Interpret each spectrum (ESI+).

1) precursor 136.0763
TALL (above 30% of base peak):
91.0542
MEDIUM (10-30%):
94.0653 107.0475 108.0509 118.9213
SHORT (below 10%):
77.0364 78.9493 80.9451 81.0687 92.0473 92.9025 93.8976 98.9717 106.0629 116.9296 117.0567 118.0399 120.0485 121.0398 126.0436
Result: Composition C8H10NO+; not identified further. A better scan would help confirm this. Retention time: 97 s.
Peak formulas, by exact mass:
91.0542: C7H7+
94.0653: C6H8N+

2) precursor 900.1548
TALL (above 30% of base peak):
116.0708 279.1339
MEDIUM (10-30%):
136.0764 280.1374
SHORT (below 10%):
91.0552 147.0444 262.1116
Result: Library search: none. No formula scored well. By mass alone: 136.0764 C8H10NO+, 116.0708 C5H10NO2+. Retention time: 98 s.

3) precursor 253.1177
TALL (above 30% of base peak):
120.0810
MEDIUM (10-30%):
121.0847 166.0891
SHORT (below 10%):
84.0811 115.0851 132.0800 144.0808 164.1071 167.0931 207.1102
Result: Tentatively Ser-phe, NC(CO)C(=O)NC(Cc1ccccc1)C(=O)O or a related isomer (C12H16N2O4, [M+H]+). Retention time: 99 s.
Peak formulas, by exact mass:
84.0811: C5H10N+
120.0810: C8H10N+
164.1071: C10H14NO+
Ranked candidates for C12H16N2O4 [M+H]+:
Ser-phe, NC(CO)C(=O)NC(Cc1ccccc1)C(=O)O: 0.64
none of these: 0.36

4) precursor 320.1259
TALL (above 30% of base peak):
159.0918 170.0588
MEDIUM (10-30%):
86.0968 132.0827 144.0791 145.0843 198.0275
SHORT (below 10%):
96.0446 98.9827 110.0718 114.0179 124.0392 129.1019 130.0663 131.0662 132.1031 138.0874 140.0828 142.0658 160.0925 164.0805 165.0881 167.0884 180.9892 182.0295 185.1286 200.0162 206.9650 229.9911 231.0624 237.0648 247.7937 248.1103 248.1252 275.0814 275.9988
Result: Tentatively Tryptophyl-Aspartate, NC(Cc1c[nH]c2ccccc12)C(=O)NC(CC(=O)O)C(=O)O or a related isomer (C15H17N3O5, [M+H]+). Retention time: 100 s.
Peak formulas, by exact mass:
86.0968: C5H12N+
96.0446: C5H6NO+
110.0718: C5H8N3+
114.0179: C4H4NO3+
124.0392: C6H6NO2+
129.1019: C6H13N2O+
138.0874: C3H12N3O3+
142.0658: C10H8N+
159.0918: C10H11N2+
198.0275: C7H6N2O5+•
237.0648: C14H9N2O2+
Ranked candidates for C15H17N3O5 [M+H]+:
Tryptophyl-Aspartate, NC(Cc1c[nH]c2ccccc12)C(=O)NC(CC(=O)O)C(=O)O: 0.50
none of these: 0.50

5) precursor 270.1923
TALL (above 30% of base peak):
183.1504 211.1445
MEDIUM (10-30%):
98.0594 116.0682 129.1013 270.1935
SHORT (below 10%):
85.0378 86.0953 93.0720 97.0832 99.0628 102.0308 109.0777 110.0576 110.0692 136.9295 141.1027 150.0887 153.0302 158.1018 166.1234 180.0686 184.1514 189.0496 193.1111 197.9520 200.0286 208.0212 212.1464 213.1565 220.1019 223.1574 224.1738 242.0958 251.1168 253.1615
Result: Ion C12H24N5O2+, likely [M+H]+ of C12H23N5O2; structure open. Class: Carboxylic acids and derivatives. Retention time: 100 s.
Peak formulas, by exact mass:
98.0594: C5H8NO+
129.1013: C6H13N2O+
141.1027: C7H13N2O+
166.1234: C10H16NO+
211.1445: C11H19N2O2+
270.1935: precursor
Ranked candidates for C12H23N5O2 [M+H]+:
cyclo(L-Leu-Arg), CC(C)CC1NC(=O)C(CCCNC(=N)N)NC1=O: 0.39
CCC(C)C1NC(=O)C(CCCNC(=N)N)NC1=O (in silico): 0.06
none of these: 0.55

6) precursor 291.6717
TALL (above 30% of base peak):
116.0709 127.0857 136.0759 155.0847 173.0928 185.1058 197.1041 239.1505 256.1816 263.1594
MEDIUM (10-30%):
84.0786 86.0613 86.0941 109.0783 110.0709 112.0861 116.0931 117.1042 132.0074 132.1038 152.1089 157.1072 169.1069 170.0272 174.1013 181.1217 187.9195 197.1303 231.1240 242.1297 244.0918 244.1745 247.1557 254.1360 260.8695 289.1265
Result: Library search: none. No formula scored well. Retention time: 102 s.

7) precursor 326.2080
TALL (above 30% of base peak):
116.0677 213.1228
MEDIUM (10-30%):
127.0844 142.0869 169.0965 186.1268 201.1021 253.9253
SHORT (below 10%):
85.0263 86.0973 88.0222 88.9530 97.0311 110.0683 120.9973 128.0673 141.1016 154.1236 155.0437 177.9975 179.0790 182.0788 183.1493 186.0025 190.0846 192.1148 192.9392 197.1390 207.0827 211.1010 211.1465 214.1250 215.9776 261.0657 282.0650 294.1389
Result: Ion C16H28N3O4+, likely [M+H]+ of C16H27N3O4; structure open. Retention time: 102 s.
Peak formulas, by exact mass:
86.0973: C5H12N+
141.1016: C7H13N2O+
142.0869: C7H12NO2+
154.1236: C9H16NO+
169.0965: C8H13N2O2+
183.1493: C10H19N2O+
186.1268: C13H16N+
213.1228: C10H17N2O3+
Ranked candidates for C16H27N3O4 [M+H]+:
Ile-Pro-Pro, CCC(C)C(N)C(=O)N1CCCC1C(=O)N1CCCC1C(=O)O: 0.33
Leu-Pro-Pro, CC(C)CC(N)C(=O)N1CCCC1C(=O)N1CCCC1C(=O)O: 0.25
none of these: 0.42

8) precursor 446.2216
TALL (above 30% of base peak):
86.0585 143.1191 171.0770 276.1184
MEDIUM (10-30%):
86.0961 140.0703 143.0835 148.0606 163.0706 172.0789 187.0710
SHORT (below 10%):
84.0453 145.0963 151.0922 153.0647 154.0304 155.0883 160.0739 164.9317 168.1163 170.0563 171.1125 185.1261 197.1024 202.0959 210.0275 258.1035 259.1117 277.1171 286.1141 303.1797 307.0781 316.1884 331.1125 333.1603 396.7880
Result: Ion C18H32N5O8+, likely [M+H]+ of C18H31N5O8; structure open. Retention time: 104 s.
Peak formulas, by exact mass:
84.0453: C4H6NO+
86.0961: C5H12N+
140.0703: C7H10NO2+
145.0963: C6H13N2O2+
148.0606: C5H10NO4+
163.0706: C5H11N2O4+
170.0563: C6H8N3O3+
171.0770: C7H11N2O3+
171.1125: C8H15N2O2+
187.0710: C7H11N2O4+
258.1035: C5H16N5O7+
276.1184: C10H18N3O6+
286.1141: C10H16N5O5+
331.1125: C13H19N2O8+

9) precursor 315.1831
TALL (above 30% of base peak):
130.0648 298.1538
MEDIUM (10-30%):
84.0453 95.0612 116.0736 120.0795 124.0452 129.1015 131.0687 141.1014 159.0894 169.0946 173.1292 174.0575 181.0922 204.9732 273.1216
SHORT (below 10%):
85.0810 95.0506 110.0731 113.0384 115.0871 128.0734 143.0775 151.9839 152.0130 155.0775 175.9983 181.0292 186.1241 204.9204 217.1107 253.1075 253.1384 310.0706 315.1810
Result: Ion C17H23N4O2+, likely [M+H]+ of C17H22N4O2; structure open. A better scan would help confirm this. Retention time: 105 s.
Peak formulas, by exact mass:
84.0453: C4H6NO+
95.0612: C5H7N2+
113.0384: C9H5+
115.0871: C5H11N2O+
129.1015: C6H13N2O+
130.0648: C9H8N+
141.1014: C7H13N2O+
173.1292: C8H17N2O2+
186.1241: C8H16N3O2+
253.1075: C14H13N4O+
298.1538: C17H20N3O2+
315.1810: precursor

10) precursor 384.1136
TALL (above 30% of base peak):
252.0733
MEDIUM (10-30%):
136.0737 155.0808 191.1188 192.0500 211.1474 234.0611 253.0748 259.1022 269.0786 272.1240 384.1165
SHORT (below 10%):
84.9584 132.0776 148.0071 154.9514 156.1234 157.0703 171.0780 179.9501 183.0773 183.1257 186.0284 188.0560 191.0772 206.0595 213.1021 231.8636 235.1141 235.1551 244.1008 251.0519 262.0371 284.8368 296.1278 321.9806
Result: Tentatively S-N6-succinyladenosine, O=C(O)CC(Nc1ncnc2c1ncn2C1OC(CO)C(O)C1O)C(=O)O or a related isomer (C14H17N5O8, [M+H]+). Retention time: 106 s.
Peak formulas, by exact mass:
132.0776: C4H10N3O2+
155.0808: C7H11N2O2+
156.1234: C6H14N5+
183.0773: C8H11N2O3+
191.0772: C5H11N4O4+
191.1188: C11H15N2O+
192.0500: C6H10NO6+
213.1021: C13H13N2O+
251.0519: C7H11N2O8+
252.0733: C9H10N5O4+
259.1022: C9H15N4O5+
272.1240: C11H18N3O5+
384.1165: precursor
Ranked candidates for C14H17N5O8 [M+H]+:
S-N6-succinyladenosine, O=C(O)CC(Nc1ncnc2c1ncn2C1OC(CO)C(O)C1O)C(=O)O: 0.45
Nc1nc2c(c(=O)[nH]1)n(CC=CC(=O)O)c(=O)n2C1OC(CO)C(O)C1O: 0.04
none of these: 0.51

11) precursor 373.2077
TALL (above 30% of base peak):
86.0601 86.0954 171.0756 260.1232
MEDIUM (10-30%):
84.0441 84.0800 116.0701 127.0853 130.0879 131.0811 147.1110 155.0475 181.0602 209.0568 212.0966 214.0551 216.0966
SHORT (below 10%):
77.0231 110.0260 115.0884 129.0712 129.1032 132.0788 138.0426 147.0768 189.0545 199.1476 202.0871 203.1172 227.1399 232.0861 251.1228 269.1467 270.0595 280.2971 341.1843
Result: Ion formula probably C16H29N4O6+. Retention time: 106 s.
Peak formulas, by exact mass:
77.0231: C2H5O3+
84.0441: C4H6NO+
84.0800: C5H10N+
86.0601: C4H8NO+
116.0701: C5H10NO2+
129.1032: C6H13N2O+
131.0811: C5H11N2O2+
147.0768: C5H11N2O3+
155.0475: C9H5N3+•
171.0756: C7H11N2O3+
181.0602: C8H9N2O3+
189.0545: C11H9O3+
202.0871: C12H12NO2+
203.1172: C12H15N2O+
216.0966: C8H14N3O4+
227.1399: C11H19N2O3+
251.1228: C9H19N2O6+
260.1232: C10H18N3O5+
269.1467: C8H21N4O6+
Ranked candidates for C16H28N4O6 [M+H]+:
CC(C)CC(N)C(=O)N1CCCC1C(=O)NCC(=O)NC(CO)C(=O)O: 0.09
CC(C)CC(N)C(=O)N1CC(O)CC1C(=O)NC(CCC(N)=O)C(=O)O (in silico): 0.04
CCC(C)C(N)C(=O)N1CCC(O)C1C(=O)NC(CCC(N)=O)C(=O)O (in silico): 0.03
none of these: 0.84

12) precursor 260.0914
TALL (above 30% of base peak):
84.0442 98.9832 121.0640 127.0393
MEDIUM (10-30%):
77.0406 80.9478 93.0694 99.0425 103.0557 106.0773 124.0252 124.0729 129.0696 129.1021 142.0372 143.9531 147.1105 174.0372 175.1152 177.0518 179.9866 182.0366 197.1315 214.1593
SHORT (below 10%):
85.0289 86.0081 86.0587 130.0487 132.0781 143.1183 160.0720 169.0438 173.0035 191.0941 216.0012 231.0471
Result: Ion formula probably C14H14NO4+. Some main peaks are unassigned, so the spectrum may be mixed. Retention time: 107 s.

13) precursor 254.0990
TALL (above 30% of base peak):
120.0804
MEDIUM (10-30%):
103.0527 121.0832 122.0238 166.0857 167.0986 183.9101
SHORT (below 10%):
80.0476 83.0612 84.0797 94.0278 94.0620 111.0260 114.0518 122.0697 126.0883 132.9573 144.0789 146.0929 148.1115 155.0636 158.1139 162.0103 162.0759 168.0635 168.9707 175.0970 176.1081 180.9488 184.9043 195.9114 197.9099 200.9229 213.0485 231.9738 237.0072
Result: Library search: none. No formula scored well. Retention time: 108 s.

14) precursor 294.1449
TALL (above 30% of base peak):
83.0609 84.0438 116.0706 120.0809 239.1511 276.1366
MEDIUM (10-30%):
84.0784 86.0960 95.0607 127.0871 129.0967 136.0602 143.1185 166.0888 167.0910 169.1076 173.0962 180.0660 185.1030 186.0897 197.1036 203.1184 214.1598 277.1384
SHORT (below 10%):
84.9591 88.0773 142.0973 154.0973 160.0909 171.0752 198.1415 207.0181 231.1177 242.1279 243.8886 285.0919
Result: Ion C14H20N3O4+, likely [M+H]+ of C14H19N3O4; structure open. Retention time: 111 s.
Peak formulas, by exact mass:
83.0609: C4H7N2+
84.0438: C4H6NO+
86.0960: C5H12N+
95.0607: C5H7N2+
116.0706: C5H10NO2+
120.0809: C8H10N+
127.0871: C6H11N2O+
136.0602: C4H10NO4+
142.0973: C6H12N3O+
143.1185: C7H15N2O+
154.0973: C7H12N3O+
173.0962: C12H13O+
180.0660: C9H10NO3+
197.1036: C10H15NO3+•
203.1184: C12H15N2O+
Ranked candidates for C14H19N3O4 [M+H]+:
Gln-Phe, NC(=O)CCC(N)C(=O)NC(Cc1ccccc1)C(=O)O: 0.14
none of these: 0.86

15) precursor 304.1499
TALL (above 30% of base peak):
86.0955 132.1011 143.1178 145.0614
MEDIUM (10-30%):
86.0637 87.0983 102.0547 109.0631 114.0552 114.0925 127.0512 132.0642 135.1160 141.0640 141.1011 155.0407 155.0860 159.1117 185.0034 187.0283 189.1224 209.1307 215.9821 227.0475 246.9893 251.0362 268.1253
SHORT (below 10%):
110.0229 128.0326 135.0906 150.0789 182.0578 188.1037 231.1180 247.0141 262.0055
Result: Ion formula probably C12H22N3O6+. Retention time: 111 s.
Peak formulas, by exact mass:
86.0955: C5H12N+
102.0547: C4H8NO2+
109.0631: C5H7N3+•
110.0229: C5H4NO2+
114.0552: C5H8NO2+
127.0512: C5H7N2O2+
132.1011: C6H14NO2+
135.1160: C10H15+
143.1178: C7H15N2O+
145.0614: C5H9N2O3+
188.1037: C7H14N3O3+
189.1224: C8H17N2O3+
Ranked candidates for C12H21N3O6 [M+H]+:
Gly-Asp-Leu, CC(C)CC(NC(=O)C(CC(=O)O)NC(=O)CN)C(=O)O: 0.15
Asp-Gly-Leu, CC(C)CC(NC(=O)CNC(=O)C(N)CC(=O)O)C(=O)O: 0.09
Asp-Gly-Ile, CCC(C)C(NC(=O)CNC(=O)C(N)CC(=O)O)C(=O)O: 0.08
none of these: 0.68

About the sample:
Organism or sample type: Bacteroides stercoris
Mass spectrometer: maXis
Sample: strain: Bacteroides stercoris CC31F; time: 72 h anaerobic incubation; material: bacterial culture; method: polar C18 reverse phase, positive ESI, maXis Q-ToF; extract: methanol; medium: fecal culture medium with bile salts
Title: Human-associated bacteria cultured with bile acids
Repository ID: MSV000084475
